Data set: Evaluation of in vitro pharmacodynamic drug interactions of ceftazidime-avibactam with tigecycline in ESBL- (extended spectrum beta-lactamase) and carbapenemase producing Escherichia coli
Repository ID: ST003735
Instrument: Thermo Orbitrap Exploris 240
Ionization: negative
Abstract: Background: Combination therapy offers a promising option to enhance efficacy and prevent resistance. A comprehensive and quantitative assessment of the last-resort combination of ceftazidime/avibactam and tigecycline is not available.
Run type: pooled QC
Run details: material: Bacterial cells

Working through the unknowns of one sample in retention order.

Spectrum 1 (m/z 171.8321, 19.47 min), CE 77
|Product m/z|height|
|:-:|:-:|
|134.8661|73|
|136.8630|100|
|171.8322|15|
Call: Reads as inorganic or metal-containing ion. This scan alone may not settle the call. Confidence 0.78.

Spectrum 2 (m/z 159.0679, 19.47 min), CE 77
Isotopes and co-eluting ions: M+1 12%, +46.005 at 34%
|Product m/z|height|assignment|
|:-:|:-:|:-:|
|40.0193|19|C2H2N-|
|65.0147|44|C3HN2- (loss of C5H6N2)|
|91.0304|29|C5H3N2- (loss of C3H4N2)|
|99.9263|22||
|106.0414|27|C5H4N3- (loss of C3H3N)|
|116.9291|55||
|118.0418|24|C6H4N3- (loss of C2H3N)|
|119.0498|24|C6H5N3-•|
|132.0571|76|C7H6N3- (loss of HCN)|
|159.0680|100|C8H7N4- (precursor)|
Call: Likely formula C8H8N4 ([M-H]-, ion C8H7N4-). Confidence 0.76.

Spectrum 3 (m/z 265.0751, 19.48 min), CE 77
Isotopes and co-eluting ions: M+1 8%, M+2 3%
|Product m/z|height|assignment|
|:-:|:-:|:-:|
|59.0139|100|C2H3O2-|
|79.9576|8||
|96.9605|25|HO4S-|
|201.8275|6||
Call: Ion formula C10H17O6S-; adduct and structure open. This scan alone may not settle the call. Confidence 0.90.

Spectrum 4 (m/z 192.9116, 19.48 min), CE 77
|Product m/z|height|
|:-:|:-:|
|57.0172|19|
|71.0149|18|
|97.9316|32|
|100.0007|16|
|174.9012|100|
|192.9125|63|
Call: Reads as inorganic or metal-containing ion. This scan alone may not settle the call. Confidence 0.78.

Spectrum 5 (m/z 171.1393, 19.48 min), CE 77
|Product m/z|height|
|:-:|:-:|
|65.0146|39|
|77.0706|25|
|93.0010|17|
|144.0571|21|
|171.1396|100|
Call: Ion formula C10H19O2-; adduct and structure open. The spectrum may be mixed.

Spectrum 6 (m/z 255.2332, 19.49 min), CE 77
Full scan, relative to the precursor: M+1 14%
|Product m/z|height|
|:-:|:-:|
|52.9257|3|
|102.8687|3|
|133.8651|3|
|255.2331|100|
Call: Ion formula C16H31O2-; adduct and structure open.

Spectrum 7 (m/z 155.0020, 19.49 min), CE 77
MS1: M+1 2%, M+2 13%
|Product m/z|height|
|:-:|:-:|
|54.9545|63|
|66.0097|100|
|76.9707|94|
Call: Ion formula probably C3H7O5S-. This scan alone may not settle the call.

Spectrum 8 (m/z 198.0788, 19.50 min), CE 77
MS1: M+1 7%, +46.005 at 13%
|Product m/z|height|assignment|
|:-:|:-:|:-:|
|65.0149|32|C3HN2-|
|156.0567|35|C9H6N3- (loss of CH2N2)|
|157.0513|29|C8H5N4- (loss of C2H3N)|
|171.0687|100|C9H7N4- (loss of HCN)|
|198.0789|68|C10H8N5- (precursor)|
Call: Ion formula probably C10H8N5-. This scan alone may not settle the call. Confidence 0.85.

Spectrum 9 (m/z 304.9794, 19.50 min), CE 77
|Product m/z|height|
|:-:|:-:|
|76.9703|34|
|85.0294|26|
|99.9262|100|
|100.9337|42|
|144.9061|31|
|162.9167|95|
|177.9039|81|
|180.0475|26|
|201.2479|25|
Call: Reads as inorganic or metal-containing ion. Confidence 0.80.

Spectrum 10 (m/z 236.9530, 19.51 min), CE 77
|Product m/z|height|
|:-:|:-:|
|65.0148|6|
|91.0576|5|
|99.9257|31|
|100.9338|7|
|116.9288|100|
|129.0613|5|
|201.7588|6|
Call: Reads as inorganic or metal-containing ion. This scan alone may not settle the call. Confidence 0.78.

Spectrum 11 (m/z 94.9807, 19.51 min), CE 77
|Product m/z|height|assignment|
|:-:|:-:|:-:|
|49.9539|3||
|68.0144|5||
|73.9640|2||
|76.9702|100|CHO2S- (loss of H2O)|
|84.0809|3||
|90.8608|2||
|93.0189|3||
|94.9807|43|CH3O3S- (precursor)|
Call: Ion formula CH3O3S-; adduct and structure open. This scan alone may not settle the call. Confidence 0.90.
Ranked candidates for CH4O3S [M-H]-: Methanesulfonic acid, CS(=O)(=O)O 0.10; C=S(=O)(O)O 0.03; other 0.87

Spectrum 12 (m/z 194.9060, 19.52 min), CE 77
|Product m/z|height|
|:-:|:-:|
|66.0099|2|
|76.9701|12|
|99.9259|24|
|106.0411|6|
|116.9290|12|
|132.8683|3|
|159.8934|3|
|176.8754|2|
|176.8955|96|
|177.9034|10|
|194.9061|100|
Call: Reads as inorganic or metal-containing ion. Confidence 0.80.

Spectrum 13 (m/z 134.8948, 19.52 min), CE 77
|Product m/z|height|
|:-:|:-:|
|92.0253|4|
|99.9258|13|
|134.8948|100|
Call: Reads as inorganic or metal-containing ion. This scan alone may not settle the call. Confidence 0.78. The spectrum may be mixed.

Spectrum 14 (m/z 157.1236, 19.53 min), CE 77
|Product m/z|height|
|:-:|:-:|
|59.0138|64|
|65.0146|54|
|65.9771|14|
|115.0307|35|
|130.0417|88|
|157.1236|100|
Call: Likely formula C9H18O2 ([M-H]-, ion C9H17O2-). The spectrum may be mixed.

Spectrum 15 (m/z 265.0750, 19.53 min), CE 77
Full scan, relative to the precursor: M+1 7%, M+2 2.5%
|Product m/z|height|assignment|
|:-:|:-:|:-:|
|59.0139|100|C2H3O2-|
|60.0408|5||
|79.9576|10||
|85.0299|10|C4H5O2-|
|96.9605|20|HO4S-|
|113.1350|5||
|117.0829|5||
Call: Ion formula C10H17O6S-; adduct and structure open. This scan alone may not settle the call. Confidence 0.92.

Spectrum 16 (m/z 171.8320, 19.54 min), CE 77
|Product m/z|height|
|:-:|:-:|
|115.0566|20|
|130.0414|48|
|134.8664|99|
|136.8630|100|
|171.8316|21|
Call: Reads as inorganic or metal-containing ion. This scan alone may not settle the call. Confidence 0.78. The spectrum may be mixed.

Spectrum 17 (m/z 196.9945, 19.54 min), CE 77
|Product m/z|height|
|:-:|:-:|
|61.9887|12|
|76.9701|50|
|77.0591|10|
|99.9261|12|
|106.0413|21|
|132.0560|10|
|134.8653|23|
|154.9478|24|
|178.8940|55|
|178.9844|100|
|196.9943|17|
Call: Reads as inorganic or metal-containing ion. Confidence 0.80. The spectrum may be mixed.

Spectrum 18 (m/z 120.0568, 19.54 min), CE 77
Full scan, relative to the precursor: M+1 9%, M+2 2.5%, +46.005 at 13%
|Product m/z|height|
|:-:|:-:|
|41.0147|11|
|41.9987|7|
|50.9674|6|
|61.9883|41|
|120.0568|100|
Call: Ion formula C6H6N3-; adduct and structure open. This scan alone may not settle the call.

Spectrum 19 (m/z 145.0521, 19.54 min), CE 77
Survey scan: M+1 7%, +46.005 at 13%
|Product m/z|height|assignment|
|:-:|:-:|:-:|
|45.0192|18||
|46.9339|20||
|51.0274|19||
|118.0411|100|C6H4N3- (loss of HCN)|
|145.0518|40|C7H5N4- (precursor)|
Call: Likely formula C7H6N4 ([M-H]-, ion C7H5N4-). Confidence 0.90.

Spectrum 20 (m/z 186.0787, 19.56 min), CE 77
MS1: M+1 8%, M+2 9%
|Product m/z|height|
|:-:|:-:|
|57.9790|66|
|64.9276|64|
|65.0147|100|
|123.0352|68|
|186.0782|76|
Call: Ion formula probably C9H8N5-. Some main peaks are unassigned, so the spectrum may be mixed.

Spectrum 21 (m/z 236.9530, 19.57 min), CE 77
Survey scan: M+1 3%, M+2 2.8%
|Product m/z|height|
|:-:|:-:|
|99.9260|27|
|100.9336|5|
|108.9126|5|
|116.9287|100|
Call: Reads as inorganic or metal-containing ion. This scan alone may not settle the call. Confidence 0.78.

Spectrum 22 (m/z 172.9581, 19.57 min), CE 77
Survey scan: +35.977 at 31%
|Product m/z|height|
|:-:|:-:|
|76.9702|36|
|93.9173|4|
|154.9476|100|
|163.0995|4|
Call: Reads as inorganic or metal-containing ion. Confidence 0.65.

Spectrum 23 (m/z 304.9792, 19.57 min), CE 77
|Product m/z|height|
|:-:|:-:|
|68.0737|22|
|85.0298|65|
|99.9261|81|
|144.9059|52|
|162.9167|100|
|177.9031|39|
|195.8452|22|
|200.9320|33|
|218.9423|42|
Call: Reads as inorganic or metal-containing ion. Confidence 0.80.

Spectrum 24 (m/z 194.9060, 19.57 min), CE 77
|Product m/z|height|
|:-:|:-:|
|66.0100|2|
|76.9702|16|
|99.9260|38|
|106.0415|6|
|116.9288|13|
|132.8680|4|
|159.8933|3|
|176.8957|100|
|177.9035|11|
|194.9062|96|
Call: Reads as inorganic or metal-containing ion. Confidence 0.80.

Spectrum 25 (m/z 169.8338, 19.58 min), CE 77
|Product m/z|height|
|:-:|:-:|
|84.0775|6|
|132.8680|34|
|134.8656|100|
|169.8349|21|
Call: Reads as inorganic or metal-containing ion. This scan alone may not settle the call. Confidence 0.78.
